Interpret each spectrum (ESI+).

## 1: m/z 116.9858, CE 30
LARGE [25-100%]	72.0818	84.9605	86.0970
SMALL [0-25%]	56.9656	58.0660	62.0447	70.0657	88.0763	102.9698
Precursor loses CH4O to 84.9605. It comes off at 19.1 min.

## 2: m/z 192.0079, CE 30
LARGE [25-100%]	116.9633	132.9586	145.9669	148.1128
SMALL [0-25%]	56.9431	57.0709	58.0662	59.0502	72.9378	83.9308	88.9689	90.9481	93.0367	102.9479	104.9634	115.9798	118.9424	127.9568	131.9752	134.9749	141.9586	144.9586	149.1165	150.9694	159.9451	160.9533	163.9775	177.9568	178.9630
Likely inorganic or metal-containing ion. It comes off at 19.1 min.

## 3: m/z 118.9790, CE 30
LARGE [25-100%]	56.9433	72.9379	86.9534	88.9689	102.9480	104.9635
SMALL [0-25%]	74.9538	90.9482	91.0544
Likely inorganic or metal-containing ion. It comes off at 19.0 min.

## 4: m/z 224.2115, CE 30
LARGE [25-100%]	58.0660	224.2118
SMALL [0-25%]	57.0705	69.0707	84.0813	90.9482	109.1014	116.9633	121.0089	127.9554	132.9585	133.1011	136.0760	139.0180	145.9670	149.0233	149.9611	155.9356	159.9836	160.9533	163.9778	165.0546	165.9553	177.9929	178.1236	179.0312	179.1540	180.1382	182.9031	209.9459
Precursor loses C2H7N to 179.1540. Small ions: 109.1014 C8H13+, 84.0813 C5H10N+, 69.0707 C5H9+, 57.0705 C4H9+. Possible markers: 84.0813 (lysine or pipecolate immonium). It comes off at 19.0 min.

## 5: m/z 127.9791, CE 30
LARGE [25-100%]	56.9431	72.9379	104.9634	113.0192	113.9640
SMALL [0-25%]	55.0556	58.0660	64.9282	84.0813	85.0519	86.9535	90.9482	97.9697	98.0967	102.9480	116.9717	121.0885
Likely inorganic or metal-containing ion. It comes off at 19.0 min.

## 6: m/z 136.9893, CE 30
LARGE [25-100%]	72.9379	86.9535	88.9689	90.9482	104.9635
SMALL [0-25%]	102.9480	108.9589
Likely inorganic or metal-containing ion. It comes off at 19.0 min.

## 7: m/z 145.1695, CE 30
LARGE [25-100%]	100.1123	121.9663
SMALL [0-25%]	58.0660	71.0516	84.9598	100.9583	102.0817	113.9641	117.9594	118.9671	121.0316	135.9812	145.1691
Ion C8H21N2+, likely [M+H]+ of C8H20N2; structure open. Some main peaks are unassigned, so the spectrum may be mixed. It comes off at 19.1 min.

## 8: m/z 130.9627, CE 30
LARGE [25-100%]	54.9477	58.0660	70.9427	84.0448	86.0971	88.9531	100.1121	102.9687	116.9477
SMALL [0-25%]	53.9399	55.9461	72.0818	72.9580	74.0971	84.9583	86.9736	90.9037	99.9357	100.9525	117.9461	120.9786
Likely inorganic or metal-containing ion. The spectrum may be mixed. It comes off at 19.0 min.

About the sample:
Species: Homo sapiens
Acquired on: Agilent 6545 QTOF
Genotype: control (empty vector)
Material: breast cancer cells
Strain: MDA-MB-231
Extract: 80% methanol
Run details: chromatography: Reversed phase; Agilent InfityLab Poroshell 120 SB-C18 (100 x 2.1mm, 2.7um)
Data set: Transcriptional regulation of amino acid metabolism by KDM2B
